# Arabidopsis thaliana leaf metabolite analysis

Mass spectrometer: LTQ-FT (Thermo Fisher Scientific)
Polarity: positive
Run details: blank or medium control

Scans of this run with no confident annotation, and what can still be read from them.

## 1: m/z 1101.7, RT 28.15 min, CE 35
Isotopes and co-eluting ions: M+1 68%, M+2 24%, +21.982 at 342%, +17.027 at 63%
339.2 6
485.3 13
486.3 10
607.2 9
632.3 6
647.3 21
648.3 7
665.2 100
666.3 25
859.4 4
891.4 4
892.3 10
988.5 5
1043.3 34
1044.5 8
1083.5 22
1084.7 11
Tentatively Aureobasidin A, CCC(C)C1NC(=O)C2CCCN2C(=O)C(Cc2ccccc2)N(C)C(=O)C(Cc2ccccc2)NC(=O)C(C(C)C)N(C)C(=O)C(C(C)CC)OC(=O)C(C(C)(C)O)N(C)C(=O)C(CC(C)C)NC(=O)C(C(C)C)N(C)C1=O or a related isomer (C60H92N8O11, [M+H]+). This scan alone may not settle the call. (p = 0.52).
Possible structures for C60H92N8O11 [M+H]+ (probability): Aureobasidin A, CCC(C)C1NC(=O)C2CCCN2C(=O)C(Cc2ccccc2)N(C)C(=O)C(Cc2ccccc2)NC(=O)C(C(C)C)N(C)C(=O)C(C(C)CC)OC(=O)C(C(C)(C)O)N(C)C(=O)C(CC(C)C)NC(=O)C(C(C)C)N(C)C1=O: 0.52; CCC(C)C1OC(=O)C(C(C)(C)O)N(C)C(=O)C(CC(C)C)NC(=O)C(C(C)C)N(C)C(=O)C(CC(C)C)NC(=O)C2CCCN2C(=O)C(Cc2ccccc2)N(C)C(=O)C(Cc2ccccc2)NC(=O)C(C(C)C)N(C)C1=O: 0.05; not listed: 0.43

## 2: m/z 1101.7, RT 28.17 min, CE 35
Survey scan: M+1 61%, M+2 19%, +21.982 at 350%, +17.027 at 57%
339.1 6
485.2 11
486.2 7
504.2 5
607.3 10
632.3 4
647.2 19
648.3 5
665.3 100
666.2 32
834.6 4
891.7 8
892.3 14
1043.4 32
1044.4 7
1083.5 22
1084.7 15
Tentatively Aureobasidin A, CCC(C)C1NC(=O)C2CCCN2C(=O)C(Cc2ccccc2)N(C)C(=O)C(Cc2ccccc2)NC(=O)C(C(C)C)N(C)C(=O)C(C(C)CC)OC(=O)C(C(C)(C)O)N(C)C(=O)C(CC(C)C)NC(=O)C(C(C)C)N(C)C1=O or a related isomer (C60H92N8O11, [M+H]+). This scan alone may not settle the call. (p = 0.52).
Possible structures for C60H92N8O11 [M+H]+ (probability): Aureobasidin A, CCC(C)C1NC(=O)C2CCCN2C(=O)C(Cc2ccccc2)N(C)C(=O)C(Cc2ccccc2)NC(=O)C(C(C)C)N(C)C(=O)C(C(C)CC)OC(=O)C(C(C)(C)O)N(C)C(=O)C(CC(C)C)NC(=O)C(C(C)C)N(C)C1=O: 0.52; not listed: 0.48

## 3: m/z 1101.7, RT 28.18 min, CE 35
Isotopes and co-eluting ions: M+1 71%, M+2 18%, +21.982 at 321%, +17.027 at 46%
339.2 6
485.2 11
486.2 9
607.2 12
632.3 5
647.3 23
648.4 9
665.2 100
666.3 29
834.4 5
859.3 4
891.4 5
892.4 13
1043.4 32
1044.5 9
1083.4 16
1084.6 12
Tentatively Aureobasidin A, CCC(C)C1NC(=O)C2CCCN2C(=O)C(Cc2ccccc2)N(C)C(=O)C(Cc2ccccc2)NC(=O)C(C(C)C)N(C)C(=O)C(C(C)CC)OC(=O)C(C(C)(C)O)N(C)C(=O)C(CC(C)C)NC(=O)C(C(C)C)N(C)C1=O or a related isomer (C60H92N8O11, [M+H]+). This scan alone may not settle the call. (p = 0.52).
Possible structures for C60H92N8O11 [M+H]+ (probability): Aureobasidin A, CCC(C)C1NC(=O)C2CCCN2C(=O)C(Cc2ccccc2)N(C)C(=O)C(Cc2ccccc2)NC(=O)C(C(C)C)N(C)C(=O)C(C(C)CC)OC(=O)C(C(C)(C)O)N(C)C(=O)C(CC(C)C)NC(=O)C(C(C)C)N(C)C1=O: 0.52; not listed: 0.48

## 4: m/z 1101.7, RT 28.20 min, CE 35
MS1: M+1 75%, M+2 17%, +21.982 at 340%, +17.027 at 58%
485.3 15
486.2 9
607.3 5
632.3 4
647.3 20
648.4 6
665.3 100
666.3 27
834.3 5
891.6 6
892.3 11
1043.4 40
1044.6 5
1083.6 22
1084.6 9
Tentatively Aureobasidin A, CCC(C)C1NC(=O)C2CCCN2C(=O)C(Cc2ccccc2)N(C)C(=O)C(Cc2ccccc2)NC(=O)C(C(C)C)N(C)C(=O)C(C(C)CC)OC(=O)C(C(C)(C)O)N(C)C(=O)C(CC(C)C)NC(=O)C(C(C)C)N(C)C1=O or a related isomer (C60H92N8O11, [M+H]+). This scan alone may not settle the call. (p = 0.52).
Possible structures for C60H92N8O11 [M+H]+ (probability): Aureobasidin A, CCC(C)C1NC(=O)C2CCCN2C(=O)C(Cc2ccccc2)N(C)C(=O)C(Cc2ccccc2)NC(=O)C(C(C)C)N(C)C(=O)C(C(C)CC)OC(=O)C(C(C)(C)O)N(C)C(=O)C(CC(C)C)NC(=O)C(C(C)C)N(C)C1=O: 0.52; CCC(C)C1OC(=O)C(C(C)(C)O)N(C)C(=O)C(CC(C)C)NC(=O)C(C(C)C)N(C)C(=O)C(CC(C)C)NC(=O)C2CCCN2C(=O)C(Cc2ccccc2)N(C)C(=O)C(Cc2ccccc2)NC(=O)C(C(C)C)N(C)C1=O: 0.04; not listed: 0.44

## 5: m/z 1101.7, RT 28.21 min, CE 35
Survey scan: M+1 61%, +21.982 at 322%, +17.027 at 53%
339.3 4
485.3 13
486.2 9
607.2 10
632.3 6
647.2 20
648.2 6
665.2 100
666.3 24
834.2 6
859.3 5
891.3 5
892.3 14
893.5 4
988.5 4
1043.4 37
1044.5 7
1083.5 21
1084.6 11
Tentatively Aureobasidin A, CCC(C)C1NC(=O)C2CCCN2C(=O)C(Cc2ccccc2)N(C)C(=O)C(Cc2ccccc2)NC(=O)C(C(C)C)N(C)C(=O)C(C(C)CC)OC(=O)C(C(C)(C)O)N(C)C(=O)C(CC(C)C)NC(=O)C(C(C)C)N(C)C1=O or a related isomer (C60H92N8O11, [M+H]+). This scan alone may not settle the call. (p = 0.52).
Possible structures for C60H92N8O11 [M+H]+ (probability): Aureobasidin A, CCC(C)C1NC(=O)C2CCCN2C(=O)C(Cc2ccccc2)N(C)C(=O)C(Cc2ccccc2)NC(=O)C(C(C)C)N(C)C(=O)C(C(C)CC)OC(=O)C(C(C)(C)O)N(C)C(=O)C(CC(C)C)NC(=O)C(C(C)C)N(C)C1=O: 0.52; CCC(C)C1OC(=O)C(C(C)(C)O)N(C)C(=O)C(CC(C)C)NC(=O)C(C(C)C)N(C)C(=O)C(CC(C)C)NC(=O)C2CCCN2C(=O)C(Cc2ccccc2)N(C)C(=O)C(Cc2ccccc2)NC(=O)C(C(C)C)N(C)C1=O: 0.05; not listed: 0.43

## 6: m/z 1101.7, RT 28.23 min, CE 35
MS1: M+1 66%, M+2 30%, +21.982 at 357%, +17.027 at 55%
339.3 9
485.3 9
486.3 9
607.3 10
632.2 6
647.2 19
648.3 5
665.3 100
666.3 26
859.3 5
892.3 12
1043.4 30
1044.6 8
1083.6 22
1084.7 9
Tentatively Aureobasidin A, CCC(C)C1NC(=O)C2CCCN2C(=O)C(Cc2ccccc2)N(C)C(=O)C(Cc2ccccc2)NC(=O)C(C(C)C)N(C)C(=O)C(C(C)CC)OC(=O)C(C(C)(C)O)N(C)C(=O)C(CC(C)C)NC(=O)C(C(C)C)N(C)C1=O or a related isomer (C60H92N8O11, [M+H]+). This scan alone may not settle the call. (p = 0.52).
Possible structures for C60H92N8O11 [M+H]+ (probability): Aureobasidin A, CCC(C)C1NC(=O)C2CCCN2C(=O)C(Cc2ccccc2)N(C)C(=O)C(Cc2ccccc2)NC(=O)C(C(C)C)N(C)C(=O)C(C(C)CC)OC(=O)C(C(C)(C)O)N(C)C(=O)C(CC(C)C)NC(=O)C(C(C)C)N(C)C1=O: 0.52; CCC(C)C1OC(=O)C(C(C)(C)O)N(C)C(=O)C(CC(C)C)NC(=O)C(C(C)C)N(C)C(=O)C(CC(C)C)NC(=O)C2CCCN2C(=O)C(Cc2ccccc2)N(C)C(=O)C(Cc2ccccc2)NC(=O)C(C(C)C)N(C)C1=O: 0.05; not listed: 0.43

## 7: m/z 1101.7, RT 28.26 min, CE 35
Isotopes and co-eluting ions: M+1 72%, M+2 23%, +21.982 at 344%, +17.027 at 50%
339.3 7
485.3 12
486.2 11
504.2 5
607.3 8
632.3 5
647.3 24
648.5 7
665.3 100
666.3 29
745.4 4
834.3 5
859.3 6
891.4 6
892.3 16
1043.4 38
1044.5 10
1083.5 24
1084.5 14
Tentatively Aureobasidin A, CCC(C)C1NC(=O)C2CCCN2C(=O)C(Cc2ccccc2)N(C)C(=O)C(Cc2ccccc2)NC(=O)C(C(C)C)N(C)C(=O)C(C(C)CC)OC(=O)C(C(C)(C)O)N(C)C(=O)C(CC(C)C)NC(=O)C(C(C)C)N(C)C1=O or a related isomer (C60H92N8O11, [M+H]+). This scan alone may not settle the call. (p = 0.58).
Possible structures for C60H92N8O11 [M+H]+ (probability): Aureobasidin A, CCC(C)C1NC(=O)C2CCCN2C(=O)C(Cc2ccccc2)N(C)C(=O)C(Cc2ccccc2)NC(=O)C(C(C)C)N(C)C(=O)C(C(C)CC)OC(=O)C(C(C)(C)O)N(C)C(=O)C(CC(C)C)NC(=O)C(C(C)C)N(C)C1=O: 0.58; CCC(C)C1OC(=O)C(C(C)(C)O)N(C)C(=O)C(CC(C)C)NC(=O)C(C(C)C)N(C)C(=O)C(CC(C)C)NC(=O)C2CCCN2C(=O)C(Cc2ccccc2)N(C)C(=O)C(Cc2ccccc2)NC(=O)C(C(C)C)N(C)C1=O: 0.07; not listed: 0.35

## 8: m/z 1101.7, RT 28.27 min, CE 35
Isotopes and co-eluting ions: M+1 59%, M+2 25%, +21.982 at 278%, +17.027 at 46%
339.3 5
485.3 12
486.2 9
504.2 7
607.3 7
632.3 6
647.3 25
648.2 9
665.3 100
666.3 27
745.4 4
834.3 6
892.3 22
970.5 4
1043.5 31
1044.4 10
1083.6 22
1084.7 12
Tentatively Aureobasidin A, CCC(C)C1NC(=O)C2CCCN2C(=O)C(Cc2ccccc2)N(C)C(=O)C(Cc2ccccc2)NC(=O)C(C(C)C)N(C)C(=O)C(C(C)CC)OC(=O)C(C(C)(C)O)N(C)C(=O)C(CC(C)C)NC(=O)C(C(C)C)N(C)C1=O or a related isomer (C60H92N8O11, [M+H]+). This scan alone may not settle the call. (p = 0.58).
Possible structures for C60H92N8O11 [M+H]+ (probability): Aureobasidin A, CCC(C)C1NC(=O)C2CCCN2C(=O)C(Cc2ccccc2)N(C)C(=O)C(Cc2ccccc2)NC(=O)C(C(C)C)N(C)C(=O)C(C(C)CC)OC(=O)C(C(C)(C)O)N(C)C(=O)C(CC(C)C)NC(=O)C(C(C)C)N(C)C1=O: 0.58; CCC(C)C1OC(=O)C(C(C)(C)O)N(C)C(=O)C(CC(C)C)NC(=O)C(C(C)C)N(C)C(=O)C(CC(C)C)NC(=O)C2CCCN2C(=O)C(Cc2ccccc2)N(C)C(=O)C(Cc2ccccc2)NC(=O)C(C(C)C)N(C)C1=O: 0.07; not listed: 0.35

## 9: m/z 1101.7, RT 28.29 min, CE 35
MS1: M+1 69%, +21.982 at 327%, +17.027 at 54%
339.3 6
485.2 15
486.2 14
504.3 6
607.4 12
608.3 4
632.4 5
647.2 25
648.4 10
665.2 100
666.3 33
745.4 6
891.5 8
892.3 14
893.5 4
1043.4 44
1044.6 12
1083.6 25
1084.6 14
Tentatively Aureobasidin A, CCC(C)C1NC(=O)C2CCCN2C(=O)C(Cc2ccccc2)N(C)C(=O)C(Cc2ccccc2)NC(=O)C(C(C)C)N(C)C(=O)C(C(C)CC)OC(=O)C(C(C)(C)O)N(C)C(=O)C(CC(C)C)NC(=O)C(C(C)C)N(C)C1=O or a related isomer (C60H92N8O11, [M+H]+). This scan alone may not settle the call. (p = 0.52).
Possible structures for C60H92N8O11 [M+H]+ (probability): Aureobasidin A, CCC(C)C1NC(=O)C2CCCN2C(=O)C(Cc2ccccc2)N(C)C(=O)C(Cc2ccccc2)NC(=O)C(C(C)C)N(C)C(=O)C(C(C)CC)OC(=O)C(C(C)(C)O)N(C)C(=O)C(CC(C)C)NC(=O)C(C(C)C)N(C)C1=O: 0.52; CCC(C)C1OC(=O)C(C(C)(C)O)N(C)C(=O)C(CC(C)C)NC(=O)C(C(C)C)N(C)C(=O)C(CC(C)C)NC(=O)C2CCCN2C(=O)C(Cc2ccccc2)N(C)C(=O)C(Cc2ccccc2)NC(=O)C(C(C)C)N(C)C1=O: 0.05; not listed: 0.43

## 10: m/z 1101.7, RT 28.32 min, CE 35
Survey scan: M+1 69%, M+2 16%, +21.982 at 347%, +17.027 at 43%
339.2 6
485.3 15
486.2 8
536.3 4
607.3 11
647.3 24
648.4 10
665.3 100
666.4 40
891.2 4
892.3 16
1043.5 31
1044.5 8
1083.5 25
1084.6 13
Tentatively Aureobasidin A, CCC(C)C1NC(=O)C2CCCN2C(=O)C(Cc2ccccc2)N(C)C(=O)C(Cc2ccccc2)NC(=O)C(C(C)C)N(C)C(=O)C(C(C)CC)OC(=O)C(C(C)(C)O)N(C)C(=O)C(CC(C)C)NC(=O)C(C(C)C)N(C)C1=O or a related isomer (C60H92N8O11, [M+H]+). This scan alone may not settle the call. (p = 0.52).
Possible structures for C60H92N8O11 [M+H]+ (probability): Aureobasidin A, CCC(C)C1NC(=O)C2CCCN2C(=O)C(Cc2ccccc2)N(C)C(=O)C(Cc2ccccc2)NC(=O)C(C(C)C)N(C)C(=O)C(C(C)CC)OC(=O)C(C(C)(C)O)N(C)C(=O)C(CC(C)C)NC(=O)C(C(C)C)N(C)C1=O: 0.52; CCC(C)C1OC(=O)C(C(C)(C)O)N(C)C(=O)C(CC(C)C)NC(=O)C(C(C)C)N(C)C(=O)C(CC(C)C)NC(=O)C2CCCN2C(=O)C(Cc2ccccc2)N(C)C(=O)C(Cc2ccccc2)NC(=O)C(C(C)C)N(C)C1=O: 0.04; not listed: 0.44

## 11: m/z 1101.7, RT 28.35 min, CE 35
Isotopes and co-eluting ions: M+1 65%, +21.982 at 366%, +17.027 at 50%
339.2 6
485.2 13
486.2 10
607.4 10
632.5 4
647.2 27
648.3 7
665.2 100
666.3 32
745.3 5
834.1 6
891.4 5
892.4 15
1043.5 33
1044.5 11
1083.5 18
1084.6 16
Tentatively Aureobasidin A, CCC(C)C1NC(=O)C2CCCN2C(=O)C(Cc2ccccc2)N(C)C(=O)C(Cc2ccccc2)NC(=O)C(C(C)C)N(C)C(=O)C(C(C)CC)OC(=O)C(C(C)(C)O)N(C)C(=O)C(CC(C)C)NC(=O)C(C(C)C)N(C)C1=O or a related isomer (C60H92N8O11, [M+H]+). This scan alone may not settle the call. (p = 0.52).
Possible structures for C60H92N8O11 [M+H]+ (probability): Aureobasidin A, CCC(C)C1NC(=O)C2CCCN2C(=O)C(Cc2ccccc2)N(C)C(=O)C(Cc2ccccc2)NC(=O)C(C(C)C)N(C)C(=O)C(C(C)CC)OC(=O)C(C(C)(C)O)N(C)C(=O)C(CC(C)C)NC(=O)C(C(C)C)N(C)C1=O: 0.52; CCC(C)C1OC(=O)C(C(C)(C)O)N(C)C(=O)C(CC(C)C)NC(=O)C(C(C)C)N(C)C(=O)C(CC(C)C)NC(=O)C2CCCN2C(=O)C(Cc2ccccc2)N(C)C(=O)C(Cc2ccccc2)NC(=O)C(C(C)C)N(C)C1=O: 0.05; not listed: 0.43

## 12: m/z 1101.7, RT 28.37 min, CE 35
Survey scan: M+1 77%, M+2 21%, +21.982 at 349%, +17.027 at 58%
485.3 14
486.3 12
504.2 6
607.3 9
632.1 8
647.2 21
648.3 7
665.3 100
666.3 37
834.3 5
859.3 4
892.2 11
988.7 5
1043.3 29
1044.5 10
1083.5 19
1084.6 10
Tentatively Aureobasidin A, CCC(C)C1NC(=O)C2CCCN2C(=O)C(Cc2ccccc2)N(C)C(=O)C(Cc2ccccc2)NC(=O)C(C(C)C)N(C)C(=O)C(C(C)CC)OC(=O)C(C(C)(C)O)N(C)C(=O)C(CC(C)C)NC(=O)C(C(C)C)N(C)C1=O or a related isomer (C60H92N8O11, [M+H]+). (p = 0.56).
Possible structures for C60H92N8O11 [M+H]+ (probability): Aureobasidin A, CCC(C)C1NC(=O)C2CCCN2C(=O)C(Cc2ccccc2)N(C)C(=O)C(Cc2ccccc2)NC(=O)C(C(C)C)N(C)C(=O)C(C(C)CC)OC(=O)C(C(C)(C)O)N(C)C(=O)C(CC(C)C)NC(=O)C(C(C)C)N(C)C1=O: 0.56; not listed: 0.44

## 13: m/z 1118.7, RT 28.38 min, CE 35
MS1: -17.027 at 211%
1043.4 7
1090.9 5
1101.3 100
Best ion formula, uncertain: C60H96N9O11+. This ion alone may not settle the call.

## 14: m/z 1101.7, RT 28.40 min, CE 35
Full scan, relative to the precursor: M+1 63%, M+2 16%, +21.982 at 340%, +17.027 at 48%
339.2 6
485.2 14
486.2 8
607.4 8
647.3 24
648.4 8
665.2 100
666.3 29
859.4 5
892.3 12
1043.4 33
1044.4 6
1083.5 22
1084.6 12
Tentatively Aureobasidin A, CCC(C)C1NC(=O)C2CCCN2C(=O)C(Cc2ccccc2)N(C)C(=O)C(Cc2ccccc2)NC(=O)C(C(C)C)N(C)C(=O)C(C(C)CC)OC(=O)C(C(C)(C)O)N(C)C(=O)C(CC(C)C)NC(=O)C(C(C)C)N(C)C1=O or a related isomer (C60H92N8O11, [M+H]+). This scan alone may not settle the call. (p = 0.52).
Possible structures for C60H92N8O11 [M+H]+ (probability): Aureobasidin A, CCC(C)C1NC(=O)C2CCCN2C(=O)C(Cc2ccccc2)N(C)C(=O)C(Cc2ccccc2)NC(=O)C(C(C)C)N(C)C(=O)C(C(C)CC)OC(=O)C(C(C)(C)O)N(C)C(=O)C(CC(C)C)NC(=O)C(C(C)C)N(C)C1=O: 0.52; CCC(C)C1OC(=O)C(C(C)(C)O)N(C)C(=O)C(CC(C)C)NC(=O)C(C(C)C)N(C)C(=O)C(CC(C)C)NC(=O)C2CCCN2C(=O)C(Cc2ccccc2)N(C)C(=O)C(Cc2ccccc2)NC(=O)C(C(C)C)N(C)C1=O: 0.05; not listed: 0.43

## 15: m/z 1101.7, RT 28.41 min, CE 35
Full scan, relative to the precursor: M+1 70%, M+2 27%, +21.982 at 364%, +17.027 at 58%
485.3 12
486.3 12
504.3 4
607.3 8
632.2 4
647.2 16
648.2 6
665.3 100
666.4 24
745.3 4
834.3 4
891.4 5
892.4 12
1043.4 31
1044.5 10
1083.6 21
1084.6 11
Tentatively Aureobasidin A, CCC(C)C1NC(=O)C2CCCN2C(=O)C(Cc2ccccc2)N(C)C(=O)C(Cc2ccccc2)NC(=O)C(C(C)C)N(C)C(=O)C(C(C)CC)OC(=O)C(C(C)(C)O)N(C)C(=O)C(CC(C)C)NC(=O)C(C(C)C)N(C)C1=O or a related isomer (C60H92N8O11, [M+H]+). (p = 0.62).
Possible structures for C60H92N8O11 [M+H]+ (probability): Aureobasidin A, CCC(C)C1NC(=O)C2CCCN2C(=O)C(Cc2ccccc2)N(C)C(=O)C(Cc2ccccc2)NC(=O)C(C(C)C)N(C)C(=O)C(C(C)CC)OC(=O)C(C(C)(C)O)N(C)C(=O)C(CC(C)C)NC(=O)C(C(C)C)N(C)C1=O: 0.62; CCC(C)C1OC(=O)C(C(C)(C)O)N(C)C(=O)C(CC(C)C)NC(=O)C(C(C)C)N(C)C(=O)C(CC(C)C)NC(=O)C2CCCN2C(=O)C(Cc2ccccc2)N(C)C(=O)C(Cc2ccccc2)NC(=O)C(C(C)C)N(C)C1=O: 0.08; not listed: 0.30

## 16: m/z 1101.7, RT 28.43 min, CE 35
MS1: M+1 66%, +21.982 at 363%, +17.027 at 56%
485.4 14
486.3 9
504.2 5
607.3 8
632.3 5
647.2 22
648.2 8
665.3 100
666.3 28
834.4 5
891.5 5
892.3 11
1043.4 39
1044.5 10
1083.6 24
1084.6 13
Best ion formula, uncertain: C60H93N8O11+. (p = 0.66).
Possible structures for C60H92N8O11 [M+H]+ (probability): Aureobasidin A, CCC(C)C1NC(=O)C2CCCN2C(=O)C(Cc2ccccc2)N(C)C(=O)C(Cc2ccccc2)NC(=O)C(C(C)C)N(C)C(=O)C(C(C)CC)OC(=O)C(C(C)(C)O)N(C)C(=O)C(CC(C)C)NC(=O)C(C(C)C)N(C)C1=O: 0.32; not listed: 0.68

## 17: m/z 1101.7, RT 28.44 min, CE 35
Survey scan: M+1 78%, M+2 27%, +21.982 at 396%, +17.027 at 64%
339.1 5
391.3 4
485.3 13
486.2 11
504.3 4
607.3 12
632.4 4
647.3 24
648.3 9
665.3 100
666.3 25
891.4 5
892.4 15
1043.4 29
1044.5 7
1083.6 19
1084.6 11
Tentatively Aureobasidin A, CCC(C)C1NC(=O)C2CCCN2C(=O)C(Cc2ccccc2)N(C)C(=O)C(Cc2ccccc2)NC(=O)C(C(C)C)N(C)C(=O)C(C(C)CC)OC(=O)C(C(C)(C)O)N(C)C(=O)C(CC(C)C)NC(=O)C(C(C)C)N(C)C1=O or a related isomer (C60H92N8O11, [M+H]+). (p = 0.56).
Possible structures for C60H92N8O11 [M+H]+ (probability): Aureobasidin A, CCC(C)C1NC(=O)C2CCCN2C(=O)C(Cc2ccccc2)N(C)C(=O)C(Cc2ccccc2)NC(=O)C(C(C)C)N(C)C(=O)C(C(C)CC)OC(=O)C(C(C)(C)O)N(C)C(=O)C(CC(C)C)NC(=O)C(C(C)C)N(C)C1=O: 0.56; not listed: 0.44

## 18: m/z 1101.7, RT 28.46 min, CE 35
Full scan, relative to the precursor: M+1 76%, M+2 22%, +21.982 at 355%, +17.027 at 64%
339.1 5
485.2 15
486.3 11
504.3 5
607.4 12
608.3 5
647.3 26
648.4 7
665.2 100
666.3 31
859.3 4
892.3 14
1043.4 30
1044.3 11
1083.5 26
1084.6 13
Tentatively Aureobasidin A, CCC(C)C1NC(=O)C2CCCN2C(=O)C(Cc2ccccc2)N(C)C(=O)C(Cc2ccccc2)NC(=O)C(C(C)C)N(C)C(=O)C(C(C)CC)OC(=O)C(C(C)(C)O)N(C)C(=O)C(CC(C)C)NC(=O)C(C(C)C)N(C)C1=O or a related isomer (C60H92N8O11, [M+H]+). This scan alone may not settle the call. (p = 0.58).
Possible structures for C60H92N8O11 [M+H]+ (probability): Aureobasidin A, CCC(C)C1NC(=O)C2CCCN2C(=O)C(Cc2ccccc2)N(C)C(=O)C(Cc2ccccc2)NC(=O)C(C(C)C)N(C)C(=O)C(C(C)CC)OC(=O)C(C(C)(C)O)N(C)C(=O)C(CC(C)C)NC(=O)C(C(C)C)N(C)C1=O: 0.58; CCC(C)C1OC(=O)C(C(C)(C)O)N(C)C(=O)C(CC(C)C)NC(=O)C(C(C)C)N(C)C(=O)C(CC(C)C)NC(=O)C2CCCN2C(=O)C(Cc2ccccc2)N(C)C(=O)C(Cc2ccccc2)NC(=O)C(C(C)C)N(C)C1=O: 0.07; not listed: 0.35

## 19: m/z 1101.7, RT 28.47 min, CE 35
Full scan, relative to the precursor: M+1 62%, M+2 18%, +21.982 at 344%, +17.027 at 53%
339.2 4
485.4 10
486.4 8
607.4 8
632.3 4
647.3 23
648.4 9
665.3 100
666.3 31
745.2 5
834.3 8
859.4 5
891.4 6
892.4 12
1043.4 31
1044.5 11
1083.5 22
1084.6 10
Tentatively Aureobasidin A, CCC(C)C1NC(=O)C2CCCN2C(=O)C(Cc2ccccc2)N(C)C(=O)C(Cc2ccccc2)NC(=O)C(C(C)C)N(C)C(=O)C(C(C)CC)OC(=O)C(C(C)(C)O)N(C)C(=O)C(CC(C)C)NC(=O)C(C(C)C)N(C)C1=O or a related isomer (C60H92N8O11, [M+H]+). This scan alone may not settle the call. (p = 0.58).
Possible structures for C60H92N8O11 [M+H]+ (probability): Aureobasidin A, CCC(C)C1NC(=O)C2CCCN2C(=O)C(Cc2ccccc2)N(C)C(=O)C(Cc2ccccc2)NC(=O)C(C(C)C)N(C)C(=O)C(C(C)CC)OC(=O)C(C(C)(C)O)N(C)C(=O)C(CC(C)C)NC(=O)C(C(C)C)N(C)C1=O: 0.58; CCC(C)C1OC(=O)C(C(C)(C)O)N(C)C(=O)C(CC(C)C)NC(=O)C(C(C)C)N(C)C(=O)C(CC(C)C)NC(=O)C2CCCN2C(=O)C(Cc2ccccc2)N(C)C(=O)C(Cc2ccccc2)NC(=O)C(C(C)C)N(C)C1=O: 0.07; not listed: 0.35

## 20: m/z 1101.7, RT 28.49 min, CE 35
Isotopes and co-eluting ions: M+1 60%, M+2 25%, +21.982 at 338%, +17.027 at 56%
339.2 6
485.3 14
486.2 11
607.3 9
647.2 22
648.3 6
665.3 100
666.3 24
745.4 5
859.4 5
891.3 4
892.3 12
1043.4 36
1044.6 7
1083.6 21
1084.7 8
Tentatively Aureobasidin A, CCC(C)C1NC(=O)C2CCCN2C(=O)C(Cc2ccccc2)N(C)C(=O)C(Cc2ccccc2)NC(=O)C(C(C)C)N(C)C(=O)C(C(C)CC)OC(=O)C(C(C)(C)O)N(C)C(=O)C(CC(C)C)NC(=O)C(C(C)C)N(C)C1=O or a related isomer (C60H92N8O11, [M+H]+). This scan alone may not settle the call. (p = 0.58).
Possible structures for C60H92N8O11 [M+H]+ (probability): Aureobasidin A, CCC(C)C1NC(=O)C2CCCN2C(=O)C(Cc2ccccc2)N(C)C(=O)C(Cc2ccccc2)NC(=O)C(C(C)C)N(C)C(=O)C(C(C)CC)OC(=O)C(C(C)(C)O)N(C)C(=O)C(CC(C)C)NC(=O)C(C(C)C)N(C)C1=O: 0.58; CCC(C)C1OC(=O)C(C(C)(C)O)N(C)C(=O)C(CC(C)C)NC(=O)C(C(C)C)N(C)C(=O)C(CC(C)C)NC(=O)C2CCCN2C(=O)C(Cc2ccccc2)N(C)C(=O)C(Cc2ccccc2)NC(=O)C(C(C)C)N(C)C1=O: 0.07; not listed: 0.35

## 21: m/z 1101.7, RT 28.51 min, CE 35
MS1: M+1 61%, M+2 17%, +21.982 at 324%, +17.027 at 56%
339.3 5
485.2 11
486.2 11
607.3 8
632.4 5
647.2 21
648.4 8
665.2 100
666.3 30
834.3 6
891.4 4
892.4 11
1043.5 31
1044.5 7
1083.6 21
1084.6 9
Tentatively Aureobasidin A, CCC(C)C1NC(=O)C2CCCN2C(=O)C(Cc2ccccc2)N(C)C(=O)C(Cc2ccccc2)NC(=O)C(C(C)C)N(C)C(=O)C(C(C)CC)OC(=O)C(C(C)(C)O)N(C)C(=O)C(CC(C)C)NC(=O)C(C(C)C)N(C)C1=O or a related isomer (C60H92N8O11, [M+H]+). (p = 0.57).
Possible structures for C60H92N8O11 [M+H]+ (probability): Aureobasidin A, CCC(C)C1NC(=O)C2CCCN2C(=O)C(Cc2ccccc2)N(C)C(=O)C(Cc2ccccc2)NC(=O)C(C(C)C)N(C)C(=O)C(C(C)CC)OC(=O)C(C(C)(C)O)N(C)C(=O)C(CC(C)C)NC(=O)C(C(C)C)N(C)C1=O: 0.57; not listed: 0.43

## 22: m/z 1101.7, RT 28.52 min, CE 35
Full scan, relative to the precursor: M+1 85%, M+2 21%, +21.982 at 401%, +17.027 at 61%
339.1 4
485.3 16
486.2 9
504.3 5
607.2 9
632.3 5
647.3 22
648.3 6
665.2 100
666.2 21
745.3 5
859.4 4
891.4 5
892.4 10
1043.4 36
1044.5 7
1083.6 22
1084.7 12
Tentatively Aureobasidin A, CCC(C)C1NC(=O)C2CCCN2C(=O)C(Cc2ccccc2)N(C)C(=O)C(Cc2ccccc2)NC(=O)C(C(C)C)N(C)C(=O)C(C(C)CC)OC(=O)C(C(C)(C)O)N(C)C(=O)C(CC(C)C)NC(=O)C(C(C)C)N(C)C1=O or a related isomer (C60H92N8O11, [M+H]+). This scan alone may not settle the call. (p = 0.52).
Possible structures for C60H92N8O11 [M+H]+ (probability): Aureobasidin A, CCC(C)C1NC(=O)C2CCCN2C(=O)C(Cc2ccccc2)N(C)C(=O)C(Cc2ccccc2)NC(=O)C(C(C)C)N(C)C(=O)C(C(C)CC)OC(=O)C(C(C)(C)O)N(C)C(=O)C(CC(C)C)NC(=O)C(C(C)C)N(C)C1=O: 0.52; CCC(C)C1OC(=O)C(C(C)(C)O)N(C)C(=O)C(CC(C)C)NC(=O)C(C(C)C)N(C)C(=O)C(CC(C)C)NC(=O)C2CCCN2C(=O)C(Cc2ccccc2)N(C)C(=O)C(Cc2ccccc2)NC(=O)C(C(C)C)N(C)C1=O: 0.03; not listed: 0.45
